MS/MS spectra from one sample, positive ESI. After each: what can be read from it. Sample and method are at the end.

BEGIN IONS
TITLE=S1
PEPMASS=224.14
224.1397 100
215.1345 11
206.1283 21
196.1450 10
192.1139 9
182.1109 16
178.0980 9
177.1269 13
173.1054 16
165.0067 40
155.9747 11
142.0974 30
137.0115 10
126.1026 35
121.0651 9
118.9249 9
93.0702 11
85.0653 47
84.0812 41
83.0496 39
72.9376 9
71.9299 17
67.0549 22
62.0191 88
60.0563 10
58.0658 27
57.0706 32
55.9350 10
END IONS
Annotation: Fragments with one fitting formula: 142.0974 C6H12N3O+, 126.1026 C6H12N3+, 121.0651 C8H9O+, 93.0702 C7H9+, 85.0653 C5H9O+, 84.0812 C5H10N+, 83.0496 C5H7O+, 67.0549 C5H7+. Observed at 2.0 min.

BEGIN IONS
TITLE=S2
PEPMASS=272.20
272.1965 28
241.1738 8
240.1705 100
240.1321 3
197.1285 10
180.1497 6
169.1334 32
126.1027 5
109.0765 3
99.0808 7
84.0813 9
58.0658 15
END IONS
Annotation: Fragments with one fitting formula: 99.0808 C6H11O+, 84.0813 C5H10N+. Observed at 2.0 min.

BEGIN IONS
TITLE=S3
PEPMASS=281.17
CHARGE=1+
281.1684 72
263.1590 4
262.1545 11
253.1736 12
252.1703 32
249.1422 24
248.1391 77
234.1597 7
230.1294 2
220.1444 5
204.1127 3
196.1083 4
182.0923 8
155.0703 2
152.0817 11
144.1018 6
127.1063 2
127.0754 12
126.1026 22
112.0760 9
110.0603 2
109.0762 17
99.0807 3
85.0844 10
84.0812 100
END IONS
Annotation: Fragments with one fitting formula: 152.0817 C7H10N3O+, 144.1018 C7H14NO2+, 126.1026 C6H12N3+, 112.0760 C6H10NO+, 109.0762 C6H9N2+, 84.0812 C5H10N+. Observed at 2.0 min.

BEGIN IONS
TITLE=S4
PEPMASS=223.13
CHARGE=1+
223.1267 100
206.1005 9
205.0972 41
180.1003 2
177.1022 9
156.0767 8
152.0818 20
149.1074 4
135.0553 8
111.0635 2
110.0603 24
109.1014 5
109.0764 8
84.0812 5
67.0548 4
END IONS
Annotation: Fragments with one fitting formula: 156.0767 C6H10N3O2+, 152.0818 C7H10N3O+, 149.1074 C9H13N2+, 109.1014 C8H13+, 84.0812 C5H10N+, 67.0548 C5H7+. Observed at 2.1 min.

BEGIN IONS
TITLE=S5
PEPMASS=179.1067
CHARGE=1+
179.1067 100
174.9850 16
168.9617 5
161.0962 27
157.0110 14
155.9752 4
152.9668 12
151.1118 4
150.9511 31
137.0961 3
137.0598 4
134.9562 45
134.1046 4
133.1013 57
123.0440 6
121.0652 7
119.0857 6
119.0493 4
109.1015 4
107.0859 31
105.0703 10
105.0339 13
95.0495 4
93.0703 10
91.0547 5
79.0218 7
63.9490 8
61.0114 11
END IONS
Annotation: Fragments with one fitting formula: 151.1118 C10H15O+, 137.0961 C9H13O+, 133.1013 C10H13+, 123.0440 C7H7O2+, 121.0652 C8H9O+, 119.0857 C9H11+, 109.1015 C8H13+, 107.0859 C8H11+, 105.0703 C8H9+, 95.0495 C6H7O+, 93.0703 C7H9+, 91.0547 C7H7+. Observed at 2.1 min.

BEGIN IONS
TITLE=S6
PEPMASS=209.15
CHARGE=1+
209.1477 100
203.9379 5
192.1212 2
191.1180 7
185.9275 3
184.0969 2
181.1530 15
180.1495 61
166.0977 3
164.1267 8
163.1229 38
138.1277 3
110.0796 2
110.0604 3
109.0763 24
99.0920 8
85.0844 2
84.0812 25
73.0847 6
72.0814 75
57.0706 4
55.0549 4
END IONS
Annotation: Fragments with one fitting formula: 72.0814 C4H10N+, 55.0549 C4H7+. Observed at 2.1 min.

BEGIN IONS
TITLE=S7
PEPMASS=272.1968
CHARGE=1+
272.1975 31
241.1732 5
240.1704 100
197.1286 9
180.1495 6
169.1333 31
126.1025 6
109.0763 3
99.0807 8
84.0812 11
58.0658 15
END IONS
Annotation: Fragments with one fitting formula: 126.1025 C6H12N3+, 99.0807 C6H11O+, 84.0812 C5H10N+. Observed at 2.1 min.

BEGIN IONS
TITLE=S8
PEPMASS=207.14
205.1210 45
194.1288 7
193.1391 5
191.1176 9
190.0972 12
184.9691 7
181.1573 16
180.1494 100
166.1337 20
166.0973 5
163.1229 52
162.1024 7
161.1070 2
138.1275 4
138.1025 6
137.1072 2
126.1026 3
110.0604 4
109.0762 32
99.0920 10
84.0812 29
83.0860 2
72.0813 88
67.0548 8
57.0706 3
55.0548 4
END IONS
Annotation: Fragments with one fitting formula: 67.0548 C5H7+. Observed at 2.1 min.

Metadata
Species: Euphorbiaceae
Acquired on: Q-Exactive Plus
Preparation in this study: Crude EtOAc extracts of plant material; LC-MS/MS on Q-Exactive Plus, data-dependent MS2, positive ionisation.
Setting: New Caledonia
Material: plant crude extract
Method: Q-Exactive Plus, ddMS2, positive mode
Extract: ethyl acetate
Project: New Caledonian Euphorbiaceae part2
